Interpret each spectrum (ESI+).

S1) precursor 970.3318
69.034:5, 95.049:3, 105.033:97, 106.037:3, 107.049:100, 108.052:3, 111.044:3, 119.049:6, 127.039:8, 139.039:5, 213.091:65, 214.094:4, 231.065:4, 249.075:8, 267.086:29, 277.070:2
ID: C47H56NO21+; most likely C47H52O21 as [M+NH4]+. No structure assigned. Eluted at 4.7 min.
Peak assignments: 69.034 C4H5O+; 105.033 C7H5O+; 107.049 C7H7O+; 119.049 C8H7O+; 127.039 C6H7O3+; 139.039 C7H7O3+; 213.091 C14H13O2+; 231.065 C13H11O4+; 249.075 C13H13O5+; 267.086 C13H15O6+

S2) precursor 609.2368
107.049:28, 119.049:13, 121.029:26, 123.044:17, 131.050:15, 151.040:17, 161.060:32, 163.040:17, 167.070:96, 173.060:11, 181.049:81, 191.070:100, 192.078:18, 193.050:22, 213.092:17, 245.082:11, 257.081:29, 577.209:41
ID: By mass alone: 123.044 C7H7O2+, 107.049 C7H7O+. Eluted at 4.7 min.

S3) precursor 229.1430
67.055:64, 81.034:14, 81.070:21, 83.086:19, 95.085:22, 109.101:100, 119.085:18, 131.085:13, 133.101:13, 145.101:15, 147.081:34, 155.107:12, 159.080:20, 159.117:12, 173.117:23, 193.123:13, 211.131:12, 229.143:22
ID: C12H21O4+; most likely C12H20O4 as [M+H]+. No structure assigned. This scan alone may not settle the call. Eluted at 4.7 min.
Peak assignments: 67.055 C5H7+; 81.034 C5H5O+; 81.070 C6H9+; 83.086 C6H11+; 95.085 C7H11+; 109.101 C8H13+; 119.085 C9H11+; 131.085 C10H11+ (C2H10O4 lost); 133.101 C10H13+ (C2H8O4 lost); 145.101 C11H13+ (CH8O4 lost); 147.081 C10H11O+ (C2H10O3 lost); 155.107 C9H15O2+ (C3H6O2 lost); 159.080 C11H11O+ (CH10O3 lost); 173.117 C9H17O3+ (C3H4O lost); 193.123 C12H17O2+ (2 H2O lost); 229.143 C12H21O4+ precursor

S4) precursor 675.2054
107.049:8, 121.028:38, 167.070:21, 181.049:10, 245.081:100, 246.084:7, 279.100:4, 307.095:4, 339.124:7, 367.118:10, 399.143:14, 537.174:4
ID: Ion formula probably C36H35O13+. Eluted at 4.7 min.
Peak assignments: 107.049 C7H7O+; 121.028 C7H5O2+; 167.070 C9H11O3+; 181.049 C9H9O4+; 245.081 C14H13O4+; 367.118 C21H19O6+; 399.143 C22H23O7+

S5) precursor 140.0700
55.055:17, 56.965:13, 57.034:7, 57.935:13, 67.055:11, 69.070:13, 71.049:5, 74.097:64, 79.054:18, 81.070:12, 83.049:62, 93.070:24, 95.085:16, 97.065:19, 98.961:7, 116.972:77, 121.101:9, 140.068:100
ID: Mass differences fit HNCO to 97.065. By mass alone: 97.065 C6H9O+, 93.070 C7H9+, 83.049 C5H7O+, 81.070 C6H9+, 79.054 C6H7+, 74.097 C4H12N+, 71.049 C4H7O+, 69.070 C5H9+, 67.055 C5H7+, 57.034 C3H5O+, 55.055 C4H7+. Eluted at 4.7 min.

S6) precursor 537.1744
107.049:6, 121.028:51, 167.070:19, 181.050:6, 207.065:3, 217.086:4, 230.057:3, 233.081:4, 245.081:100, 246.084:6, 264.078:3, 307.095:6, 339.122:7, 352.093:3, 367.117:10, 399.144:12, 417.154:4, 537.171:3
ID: C29H29O10+; most likely C29H28O10 as [M+H]+. No structure assigned. Eluted at 4.8 min.
Peak assignments: 107.049 C7H7O+; 121.028 C7H5O2+; 167.070 C9H11O3+; 181.050 C9H9O4+; 233.081 C13H13O4+; 245.081 C14H13O4+; 339.122 C20H19O5+; 367.117 C21H19O6+; 399.144 C22H23O7+; 417.154 C22H25O8+; 537.171 C29H29O10+ precursor

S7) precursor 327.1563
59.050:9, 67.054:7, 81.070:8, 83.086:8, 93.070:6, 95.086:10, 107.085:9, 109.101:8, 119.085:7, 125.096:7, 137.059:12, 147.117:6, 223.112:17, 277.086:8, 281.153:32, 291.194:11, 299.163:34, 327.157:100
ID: Ion formula probably C18H24NaO4+. This scan alone may not settle the call. Eluted at 4.8 min.
Peak assignments: 59.050 C3H7O+; 67.054 C5H7+; 81.070 C6H9+; 83.086 C6H11+; 93.070 C7H9+; 95.086 C7H11+; 107.085 C8H11+; 109.101 C8H13+; 119.085 C9H11+; 125.096 C8H13O+; 137.059 C8H9O2+; 147.117 C11H15+; 223.112 C16H15O+; 327.157 C18H24NaO4+ precursor

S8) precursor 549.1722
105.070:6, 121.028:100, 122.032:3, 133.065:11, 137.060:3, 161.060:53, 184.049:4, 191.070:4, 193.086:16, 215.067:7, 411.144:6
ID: Tentative formulas, best first: C28H30NaO10+ 0.74. Top candidate: [M+Na]+ of C28H30O10. Assuming C28H30NaO10+: assigned ions: 411.144 C23H23O7+, 215.067 C11H12NaO3+, 193.086 C11H13O3+, 191.070 C11H11O3+, 161.060 C10H9O2+, 133.065 C9H9O+, 121.028 C7H5O2+, 105.070 C8H9+. Eluted at 4.8 min.

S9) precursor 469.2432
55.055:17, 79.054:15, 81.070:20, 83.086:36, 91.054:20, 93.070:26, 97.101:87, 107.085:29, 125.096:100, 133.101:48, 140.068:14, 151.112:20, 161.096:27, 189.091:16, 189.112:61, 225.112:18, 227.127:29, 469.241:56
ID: Ion formula probably C24H37O9+. Eluted at 4.8 min.
Peak assignments: 55.055 C4H7+; 79.054 C6H7+; 81.070 C6H9+; 83.086 C6H11+; 91.054 C7H7+; 93.070 C7H9+; 97.101 C7H13+; 107.085 C8H11+; 125.096 C8H13O+; 133.101 C10H13+; 151.112 C10H15O+; 161.096 C11H13O+; 189.091 C12H13O2+; 189.112 C9H17O4+; 225.112 C12H17O4+; 227.127 C12H19O4+; 469.241 C24H37O9+ precursor

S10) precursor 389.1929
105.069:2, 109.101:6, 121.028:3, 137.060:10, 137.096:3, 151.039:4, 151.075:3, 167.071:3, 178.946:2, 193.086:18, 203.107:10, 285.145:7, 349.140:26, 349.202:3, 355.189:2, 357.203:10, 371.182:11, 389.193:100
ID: Ion formula probably C20H30NaO6+. Eluted at 4.8 min.
Peak assignments: 105.069 C8H9+; 109.101 C8H13+; 121.028 C7H5O2+; 137.060 C8H9O2+; 137.096 C9H13O+; 151.039 C8H7O3+; 151.075 C9H11O2+; 167.071 C9H11O3+; 193.086 C11H13O3+; 203.107 C13H15O2+; 285.145 C16H22NaO3+; 371.182 C20H28NaO5+ (H2O lost); 389.193 C20H30NaO6+ precursor

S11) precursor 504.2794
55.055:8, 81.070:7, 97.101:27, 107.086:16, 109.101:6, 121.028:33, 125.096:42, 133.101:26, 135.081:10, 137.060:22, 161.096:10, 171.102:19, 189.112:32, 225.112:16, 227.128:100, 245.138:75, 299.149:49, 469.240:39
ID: Tentative formulas, best first: C24H42NO10+ 0.82. Top candidate: [M+NH4]+ of C24H38O10. Assuming C24H42NO10+: peaks explained: 299.149 C15H23O6+, 245.138 C12H21O5+, 227.128 C12H19O4+, 225.112 C12H17O4+, 189.112 C9H17O4+, 171.102 C9H15O3+, 161.096 C11H13O+, 137.060 C8H9O2+, 135.081 C9H11O+, 133.101 C10H13+, 125.096 C8H13O+, 121.028 C7H5O2+, 109.101 C8H13+, 107.086 C8H11+, 97.101 C7H13+, 81.070 C6H9+, 55.055 C4H7+. Eluted at 4.8 min.

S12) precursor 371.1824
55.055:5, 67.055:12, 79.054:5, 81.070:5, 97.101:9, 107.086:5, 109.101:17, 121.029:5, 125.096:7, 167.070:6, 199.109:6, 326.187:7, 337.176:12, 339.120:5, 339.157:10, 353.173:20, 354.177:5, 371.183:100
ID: Ion formula probably C20H28NaO5+. Eluted at 4.8 min.
Peak assignments: 55.055 C4H7+; 67.055 C5H7+; 79.054 C6H7+; 81.070 C6H9+; 97.101 C7H13+; 107.086 C8H11+; 109.101 C8H13+; 121.029 C7H5O2+; 125.096 C8H13O+; 167.070 C9H11O3+; 199.109 C12H16NaO+; 339.157 C19H24NaO4+ (CH4O lost); 353.173 C20H26NaO4+ (H2O lost); 371.183 C20H28NaO5+ precursor

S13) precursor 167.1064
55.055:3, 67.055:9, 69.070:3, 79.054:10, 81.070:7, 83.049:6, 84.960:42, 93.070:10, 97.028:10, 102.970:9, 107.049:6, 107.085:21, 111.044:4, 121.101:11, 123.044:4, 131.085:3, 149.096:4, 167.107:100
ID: Composition C10H15O2+; not identified further. Eluted at 4.8 min.
Peak assignments: 55.055 C4H7+; 67.055 C5H7+; 69.070 C5H9+ (C5H6O2 lost); 79.054 C6H7+ (C4H8O2 lost); 81.070 C6H9+ (C4H6O2 lost); 83.049 C5H7O+ (C5H8O lost); 93.070 C7H9+ (C3H6O2 lost); 97.028 C5H5O2+ (C5H10 lost); 107.049 C7H7O+ (C3H8O lost); 107.085 C8H11+ (C2H4O2 lost); 111.044 C6H7O2+ (C4H8 lost); 121.101 C9H13+ (CH2O2 lost); 123.044 C7H7O2+ (C3H8 lost); 131.085 C10H11+ (2 H2O lost); 149.096 C10H13O+ (H2O lost); 167.107 C10H15O2+ precursor

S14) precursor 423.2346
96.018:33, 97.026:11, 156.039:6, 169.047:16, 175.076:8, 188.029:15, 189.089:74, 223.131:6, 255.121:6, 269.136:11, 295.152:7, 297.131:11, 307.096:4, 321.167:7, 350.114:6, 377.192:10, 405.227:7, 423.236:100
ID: Ion formula probably C21H36NaO7+. Eluted at 4.8 min.
Peak assignments: 97.026 C3H6NaO2+; 169.047 C6H10NaO4+; 175.076 C11H11O2+; 189.089 C10H14NaO2+; 223.131 C11H20NaO3+; 269.136 C12H22NaO5+; 295.152 C14H24NaO5+; 297.131 C13H22NaO6+; 321.167 C16H26NaO5+; 377.192 C19H30NaO6+ (C2H6O lost); 423.236 C21H36NaO7+ precursor

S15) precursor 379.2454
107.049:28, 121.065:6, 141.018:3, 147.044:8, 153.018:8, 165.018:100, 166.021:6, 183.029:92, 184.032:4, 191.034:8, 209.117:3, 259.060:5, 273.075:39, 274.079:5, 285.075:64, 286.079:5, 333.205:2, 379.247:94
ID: By mass alone: 121.065 C8H9O+, 107.049 C7H7O+. Eluted at 4.8 min.

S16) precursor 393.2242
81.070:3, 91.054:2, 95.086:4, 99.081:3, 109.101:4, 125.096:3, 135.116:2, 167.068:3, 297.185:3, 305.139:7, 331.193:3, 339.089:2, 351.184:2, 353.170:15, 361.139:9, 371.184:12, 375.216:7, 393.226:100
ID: C20H34NaO6+; most likely C20H34O6 as [M+Na]+. No structure assigned. Eluted at 4.8 min.

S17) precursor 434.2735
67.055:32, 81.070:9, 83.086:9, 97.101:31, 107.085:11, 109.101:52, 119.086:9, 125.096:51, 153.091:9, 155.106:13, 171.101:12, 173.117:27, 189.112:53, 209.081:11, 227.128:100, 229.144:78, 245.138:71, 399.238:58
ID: C21H40NO8+; most likely C21H36O8 as [M+NH4]+. No structure assigned. Eluted at 4.9 min.
Peak assignments: 67.055 C5H7+; 81.070 C6H9+; 83.086 C6H11+; 97.101 C7H13+; 107.085 C8H11+; 109.101 C8H13+; 119.086 C9H11+; 125.096 C8H13O+; 153.091 C9H13O2+; 155.106 C9H15O2+; 171.101 C9H15O3+; 173.117 C9H17O3+; 189.112 C9H17O4+; 209.081 C11H13O4+; 227.128 C12H19O4+; 229.144 C12H21O4+; 245.138 C12H21O5+; 399.238 C21H35O7+ (H2O + NH3 lost)

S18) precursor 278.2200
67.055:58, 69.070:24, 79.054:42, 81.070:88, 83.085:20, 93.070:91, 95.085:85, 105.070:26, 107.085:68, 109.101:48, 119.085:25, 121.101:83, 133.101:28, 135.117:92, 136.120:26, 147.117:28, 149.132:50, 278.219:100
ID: By mass alone: 109.101 C8H13+, 95.085 C7H11+, 83.085 C6H11+, 81.070 C6H9+, 69.070 C5H9+, 67.055 C5H7+. Eluted at 4.9 min.

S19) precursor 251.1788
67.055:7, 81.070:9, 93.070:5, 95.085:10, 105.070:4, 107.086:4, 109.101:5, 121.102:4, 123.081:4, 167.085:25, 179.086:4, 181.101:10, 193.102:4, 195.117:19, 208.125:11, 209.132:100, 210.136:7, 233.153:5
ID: Mass differences fit C3H6 to 209.132, C4H8 to 195.117. Tentative formulas, best first: C19H23+ 0.89. Assuming C19H23+: fragment formulas: 209.132 C16H17+, 195.117 C15H15+, 193.102 C15H13+, 181.101 C14H13+, 167.085 C13H11+, 109.101 C8H13+, 107.086 C8H11+, 95.085 C7H11+, 93.070 C7H9+, 81.070 C6H9+, 67.055 C5H7+. Eluted at 4.9 min.

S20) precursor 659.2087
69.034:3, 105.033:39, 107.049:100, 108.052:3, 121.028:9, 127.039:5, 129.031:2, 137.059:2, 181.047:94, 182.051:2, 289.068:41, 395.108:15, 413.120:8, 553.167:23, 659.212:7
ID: By mass alone: 127.039 C6H7O3+, 107.049 C7H7O+. Eluted at 4.9 min.

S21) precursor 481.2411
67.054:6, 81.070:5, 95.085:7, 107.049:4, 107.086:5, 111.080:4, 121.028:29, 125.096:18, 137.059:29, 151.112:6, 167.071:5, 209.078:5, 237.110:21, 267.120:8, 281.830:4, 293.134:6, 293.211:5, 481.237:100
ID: By mass alone: 167.071 C9H11O3+, 151.112 C10H15O+, 125.096 C8H13O+, 111.080 C7H11O+, 107.086 C8H11+, 107.049 C7H7O+, 95.085 C7H11+, 81.070 C6H9+, 67.054 C5H7+. Eluted at 4.9 min.

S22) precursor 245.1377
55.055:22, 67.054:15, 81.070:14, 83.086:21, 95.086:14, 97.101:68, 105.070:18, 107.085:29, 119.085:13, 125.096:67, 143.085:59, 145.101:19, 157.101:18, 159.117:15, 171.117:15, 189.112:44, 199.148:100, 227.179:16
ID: Composition C12H21O5+; not identified further. This ion alone may not settle the call. Eluted at 4.9 min.
Peak assignments: 55.055 C4H7+; 67.054 C5H7+; 81.070 C6H9+; 83.086 C6H11+; 95.086 C7H11+; 97.101 C7H13+; 105.070 C8H9+; 107.085 C8H11+; 119.085 C9H11+; 125.096 C8H13O+; 143.085 C11H11+; 145.101 C11H13+; 189.112 C9H17O4+ (C3H4O lost)

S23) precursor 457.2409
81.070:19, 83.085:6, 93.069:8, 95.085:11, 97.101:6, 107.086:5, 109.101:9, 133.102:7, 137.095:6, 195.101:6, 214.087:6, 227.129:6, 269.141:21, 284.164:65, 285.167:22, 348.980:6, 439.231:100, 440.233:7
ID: Mass differences fit H2O to 439.231. By mass alone: 133.102 C10H13+, 109.101 C8H13+, 107.086 C8H11+, 97.101 C7H13+, 95.085 C7H11+, 93.069 C7H9+, 83.085 C6H11+, 81.070 C6H9+. Tentative formulas, best first: C22H34N4NaO5+ 0.34. Eluted at 4.9 min.

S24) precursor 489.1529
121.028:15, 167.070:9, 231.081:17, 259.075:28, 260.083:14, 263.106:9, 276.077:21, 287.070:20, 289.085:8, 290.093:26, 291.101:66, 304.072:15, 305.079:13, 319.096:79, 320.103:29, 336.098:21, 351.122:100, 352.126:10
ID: C28H25O8+; most likely C28H24O8 as [M+H]+. No structure assigned. Eluted at 5.0 min.
Peak assignments: 121.028 C7H5O2+; 167.070 C9H11O3+; 231.081 C17H11O+; 259.075 C18H11O2+; 260.083 C18H12O2+•; 263.106 C18H15O2+; 276.077 C18H12O3+•; 287.070 C19H11O3+; 289.085 C19H13O3+; 290.093 C19H14O3+•; 291.101 C19H15O3+; 304.072 C19H12O4+•; 319.096 C20H15O4+; 336.098 C20H16O5+•; 351.122 C21H19O5+

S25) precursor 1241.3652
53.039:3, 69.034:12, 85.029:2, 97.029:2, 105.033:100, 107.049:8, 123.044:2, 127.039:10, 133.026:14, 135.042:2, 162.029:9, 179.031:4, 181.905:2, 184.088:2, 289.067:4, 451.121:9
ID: By mass alone: 162.029 C7H4N3O2+, 127.039 C6H7O3+, 107.049 C7H7O+. Eluted at 5.0 min.

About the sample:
Instrument: Q Exactive
Preparation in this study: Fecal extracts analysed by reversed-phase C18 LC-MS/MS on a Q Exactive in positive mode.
This injection: run type: medium control
Title: ONR Primary - Rat - fecal
MassIVE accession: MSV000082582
